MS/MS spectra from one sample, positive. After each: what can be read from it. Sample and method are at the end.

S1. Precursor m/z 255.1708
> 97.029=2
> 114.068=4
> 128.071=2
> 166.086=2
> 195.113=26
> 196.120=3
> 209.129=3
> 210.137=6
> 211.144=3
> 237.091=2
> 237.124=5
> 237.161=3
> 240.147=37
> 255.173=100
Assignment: Candidate ion formulas, none certain: C13H23N2O3+ (score 0.86, explains 72%). The first would be C13H22N2O3 as [M+H]+. Under C13H23N2O3+: main product ions: 237.161 C13H21N2O2+, 211.144 C11H19N2O2+, 209.129 C11H17N2O2+, 195.113 C10H15N2O2+, 166.086 C9H12NO2+, 128.071 C6H10NO2+, 97.029 C5H5O2+. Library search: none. Retention 0.7 min.

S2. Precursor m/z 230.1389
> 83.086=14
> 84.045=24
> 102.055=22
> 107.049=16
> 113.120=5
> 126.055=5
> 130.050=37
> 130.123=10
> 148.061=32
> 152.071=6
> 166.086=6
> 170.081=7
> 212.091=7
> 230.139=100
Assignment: Ion formula C11H20NO4+; adduct and structure open. A better scan would help confirm this. (p = 0.97). Retention 0.9 min.
Peaks:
  230.139 precursor
  170.081 C8H12NO3+ loss of C3H8O
  166.086 C9H12NO2+ loss of C2H8O2
  152.071 C8H10NO2+ loss of C3H10O2
  148.061 C5H10NO4+ loss of C6H10
  130.123 C7H16NO+ loss of C4H4O3
  130.050 C5H8NO3+ loss of C6H12O
  126.055 C6H8NO2+ loss of C5H12O2
  107.049 C7H7O+ loss of C4H13NO3
  102.055 C4H8NO2+ loss of C7H12O2
  84.045 C4H6NO+ loss of C7H14O3
  83.086 C6H11+ loss of C5H9NO4

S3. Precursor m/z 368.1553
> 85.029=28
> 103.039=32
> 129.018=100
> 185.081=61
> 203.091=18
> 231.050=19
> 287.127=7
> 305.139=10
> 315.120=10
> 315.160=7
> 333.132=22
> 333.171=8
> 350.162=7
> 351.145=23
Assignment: Best ion formula, uncertain: C14H26NO10+. (p = 0.81). Retention 4.8 min.
Peaks:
  203.091 C9H15O5+ loss of C5H11NO5
  185.081 C9H13O4+ loss of C5H13NO6
  129.018 C5H5O4+
  103.039 C4H7O3+
  85.029 C4H5O2+

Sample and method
Source given for the study: environmental samples
Acquired on: Q Exactive
Study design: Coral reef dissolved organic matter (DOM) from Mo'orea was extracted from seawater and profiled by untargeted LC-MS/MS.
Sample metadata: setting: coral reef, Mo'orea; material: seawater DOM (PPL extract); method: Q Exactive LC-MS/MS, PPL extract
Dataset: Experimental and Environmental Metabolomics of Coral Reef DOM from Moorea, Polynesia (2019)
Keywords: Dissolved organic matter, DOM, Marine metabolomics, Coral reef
